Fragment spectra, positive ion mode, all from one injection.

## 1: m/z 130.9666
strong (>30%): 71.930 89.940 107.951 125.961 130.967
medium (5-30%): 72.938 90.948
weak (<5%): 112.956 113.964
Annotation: Likely inorganic or metal-containing ion. Retention time: 0.1 min.

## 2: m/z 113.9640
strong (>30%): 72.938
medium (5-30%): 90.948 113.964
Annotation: Likely iron adduct ion: FeC2H4NO+. This scan alone may not settle the call. Retention time: 0.1 min.

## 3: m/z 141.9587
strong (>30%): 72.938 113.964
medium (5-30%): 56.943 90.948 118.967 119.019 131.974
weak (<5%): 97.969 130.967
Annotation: Likely inorganic or metal-containing ion. Retention time: 0.2 min.

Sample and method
Sample origin: Homo sapiens
Instrument: Q Exactive
Preparation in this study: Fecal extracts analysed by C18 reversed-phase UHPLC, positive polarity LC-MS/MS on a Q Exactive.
Sample metadata: material: feces; method: C18 RP-UHPLC, positive LC-MS/MS, Q Exactive; time: day 01
Study: SEED - Hyperbaric Follow-Up Nov 2020
Tags: human, fecal
